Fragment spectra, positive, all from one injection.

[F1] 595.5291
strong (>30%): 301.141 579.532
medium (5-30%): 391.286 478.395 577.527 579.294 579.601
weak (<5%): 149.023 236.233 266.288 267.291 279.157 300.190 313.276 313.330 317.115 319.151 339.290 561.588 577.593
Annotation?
Ion formula probably C37H71O5+. tR 482 s.

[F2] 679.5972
strong (>30%): 59.063 341.306 [C21H41O3+] 603.537 [C39H71O4+] 679.601 [precursor]
medium (5-30%): 287.240 339.291 621.549 [C39H73O5+] 627.537 645.544 662.576 [C41H76NO5+]
weak (<5%): 203.179 262.254 263.259 269.225 280.264 361.274 [C23H37O3+] 379.282 381.297 382.311 585.594 621.431 621.598 662.496
Identity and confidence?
Ion formula probably C41H79N2O5+. Another ion of the same compound would help confirm this. tR 483 s.

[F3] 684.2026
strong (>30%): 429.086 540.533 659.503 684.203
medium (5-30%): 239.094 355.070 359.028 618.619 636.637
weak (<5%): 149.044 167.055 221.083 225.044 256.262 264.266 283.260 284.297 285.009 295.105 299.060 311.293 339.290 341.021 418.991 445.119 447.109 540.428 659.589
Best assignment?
Likely siloxane background ion. This scan alone may not settle the call. tR 484 s.

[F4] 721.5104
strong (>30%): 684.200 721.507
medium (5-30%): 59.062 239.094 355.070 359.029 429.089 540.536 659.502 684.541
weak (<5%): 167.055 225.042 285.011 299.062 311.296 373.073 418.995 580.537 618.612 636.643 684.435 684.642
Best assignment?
Likely siloxane background ion. tR 485 s.

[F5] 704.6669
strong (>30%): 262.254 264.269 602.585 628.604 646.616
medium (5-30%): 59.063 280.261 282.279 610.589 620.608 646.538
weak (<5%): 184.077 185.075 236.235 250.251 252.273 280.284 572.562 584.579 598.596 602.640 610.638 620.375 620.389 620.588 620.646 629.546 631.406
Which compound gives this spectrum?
Ranked ion formulas (unconfirmed): C44H86N3O3+ (score 0.44, explains 82%). tR 487 s.

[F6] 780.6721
strong (>30%): 262.254 [C18H32N+] 264.269 [C18H34N+] 602.595 628.601 [C42H78NO2+] 780.672 [precursor]
medium (5-30%): 184.072 250.255 252.270 [C17H34N+] 280.259 610.597 620.582 620.609 646.544 646.617 [C42H80NO3+] 704.585 704.661
weak (<5%): 282.278 [C18H36NO+] 369.348 584.565 597.482 600.591 600.618 610.637 620.465 620.644 704.536 745.624 745.651
Which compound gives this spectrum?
Probably HexCer 41:1;O2, C47H91NO8, as [M+H-H2O]+. tR 487 s.

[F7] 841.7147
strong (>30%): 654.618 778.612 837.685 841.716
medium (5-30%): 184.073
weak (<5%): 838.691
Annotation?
Ion formula probably C49H98N2O6P+. Much of the strong signal is not assigned to this ion. tR 488 s.

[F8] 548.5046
strong (>30%): 149.059 [C9H9O2+] 419.352 [C27H47O3+] 475.413 [C31H55O3+] 548.502 [precursor]
medium (5-30%): 107.049 [C7H7O+] 163.111 [C11H15O+] 167.070 [C9H11O3+] 531.478 [C35H63O3+]
weak (<5%): 121.064 205.122 219.173
Annotation?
Likely Irganox 1076, CCCCCCCCCCCCCCCCCCOC(=O)CCc1cc(C(C)(C)C)c(O)c(C(C)(C)C)c1 or a close isomer (C35H62O3, [M+NH4]+). Class: Fatty Acyls. tR 489 s.
Candidates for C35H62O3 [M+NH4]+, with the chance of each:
- Irganox 1076, CCCCCCCCCCCCCCCCCCOC(=O)CCc1cc(C(C)(C)C)c(O)c(C(C)(C)C)c1: 0.77
- octadecyl 3-(2,3-ditert-butyl-4-hydroxyphenyl)propanoate, CCCCCCCCCCCCCCCCCCOC(=O)CCc1ccc(O)c(C(C)(C)C)c1C(C)(C)C: 0.03
- other: 0.20

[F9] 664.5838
strong (>30%): 629.551 [C41H73O4+] 664.590 [precursor]
medium (5-30%): 264.268 [C18H34N+] 337.274 [C21H37O3+] 339.289 [C21H39O3+] 365.305 [C23H41O3+] 367.320 [C23H43O3+] 419.350 [C27H47O3+] 475.415 [C31H55O3+] 548.501 [C35H66NO3+] 628.606 646.612 647.559 [C41H75O5+]
weak (<5%): 149.060 167.069 252.270 282.280 495.265 496.271 531.479 552.332 608.397 616.602
Best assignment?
Ion formula probably C41H78NO5+. tR 490 s.

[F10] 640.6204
strong (>30%): 622.612 [C40H80NO3+] 640.624 [precursor]
medium (5-30%): 605.543
weak (<5%): 236.236 254.249 264.269 [C18H34N+] 265.254 272.257 282.280 [C18H36NO+] 300.291 [C18H38NO2+] 318.302 [C18H40NO3+] 339.289 [C21H39O3+] 340.293 340.357 341.298 342.308 603.538 604.604 [C40H78NO2+] 623.560 638.580
Annotation?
A weak lead: Cer 40:0;O3, C40H81NO4, [M+H]+. tR 493 s.

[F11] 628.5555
strong (>30%): 236.237 [C16H30N+] 411.349 [C25H47O4+] 590.589 628.551 [precursor]
medium (5-30%): 250.254 [C17H32N+] 355.285 [C21H39O4+] 383.315 [C23H43O4+] 439.380 [C27H51O4+] 467.409 [C29H55O4+] 495.443 572.584 593.544 608.599
weak (<5%): 183.176 211.206 224.238 254.249 [C16H32NO+] 264.268 313.274 354.382 523.471 551.492 560.579
Identity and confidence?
Composition C37H74NO6+; not identified further. Class: Glycerolipids. tR 494 s.

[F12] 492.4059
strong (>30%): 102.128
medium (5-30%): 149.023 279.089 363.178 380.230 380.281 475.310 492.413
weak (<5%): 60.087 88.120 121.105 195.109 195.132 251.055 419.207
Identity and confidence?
Ranked ion formulas (unconfirmed): C30H54NO4+ (score 0.66, explains 49%). Top candidate: [M+H]+ of C30H53NO4. If C30H54NO4+: peaks explained: 380.281 C22H38NO4+, 149.023 C8H5O3+, 102.128 C6H16N+. tR 497 s.

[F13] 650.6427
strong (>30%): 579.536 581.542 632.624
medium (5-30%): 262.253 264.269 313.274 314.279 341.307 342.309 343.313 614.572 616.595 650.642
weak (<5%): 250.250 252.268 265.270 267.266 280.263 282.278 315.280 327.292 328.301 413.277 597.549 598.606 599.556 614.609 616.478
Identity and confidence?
Ion formula probably C42H84NO3+. Much of the strong signal is not assigned to this ion. tR 501 s.

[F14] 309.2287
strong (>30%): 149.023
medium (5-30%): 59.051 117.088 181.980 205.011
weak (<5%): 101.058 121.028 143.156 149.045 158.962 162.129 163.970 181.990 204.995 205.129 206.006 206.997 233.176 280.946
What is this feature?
Ion formula probably C15H33O6+. The call may need more than this one scan. tR 502 s.

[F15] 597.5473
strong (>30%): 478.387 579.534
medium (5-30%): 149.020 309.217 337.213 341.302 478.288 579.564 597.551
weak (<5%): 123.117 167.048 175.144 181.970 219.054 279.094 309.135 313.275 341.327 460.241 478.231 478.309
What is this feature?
Ion formula probably C37H73O5+. Much of the strong signal is not assigned to this ion. tR 502 s.

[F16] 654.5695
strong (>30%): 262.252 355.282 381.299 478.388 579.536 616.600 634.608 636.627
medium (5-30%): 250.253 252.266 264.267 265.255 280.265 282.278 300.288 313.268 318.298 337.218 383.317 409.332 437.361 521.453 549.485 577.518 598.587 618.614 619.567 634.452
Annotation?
Ion formula probably C39H76NO6+. tR 502 s.

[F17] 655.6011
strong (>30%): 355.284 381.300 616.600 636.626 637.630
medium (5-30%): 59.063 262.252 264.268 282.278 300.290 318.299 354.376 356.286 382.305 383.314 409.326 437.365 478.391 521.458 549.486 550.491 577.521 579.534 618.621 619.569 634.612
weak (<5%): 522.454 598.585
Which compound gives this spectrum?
Composition C39H79N2O5+; not identified further. Another ion of the same compound would help confirm this. tR 503 s.

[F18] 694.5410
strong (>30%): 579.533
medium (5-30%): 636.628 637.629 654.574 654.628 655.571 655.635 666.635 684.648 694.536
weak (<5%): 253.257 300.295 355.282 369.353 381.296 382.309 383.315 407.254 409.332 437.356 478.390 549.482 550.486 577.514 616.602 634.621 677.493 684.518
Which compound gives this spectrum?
Ion formula probably C37H77NO8P+. tR 503 s.

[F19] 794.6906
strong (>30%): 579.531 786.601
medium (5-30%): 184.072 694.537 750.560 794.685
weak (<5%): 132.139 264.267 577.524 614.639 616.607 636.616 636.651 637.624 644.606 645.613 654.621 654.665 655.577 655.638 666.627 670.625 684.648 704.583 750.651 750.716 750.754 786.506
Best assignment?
Ion formula probably C48H92NO7+. Another ion of the same compound would help confirm this. Much of the strong signal is not assigned to this ion. tR 503 s.

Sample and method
Run type: pooled QC
Method: QTOF positive mode
Data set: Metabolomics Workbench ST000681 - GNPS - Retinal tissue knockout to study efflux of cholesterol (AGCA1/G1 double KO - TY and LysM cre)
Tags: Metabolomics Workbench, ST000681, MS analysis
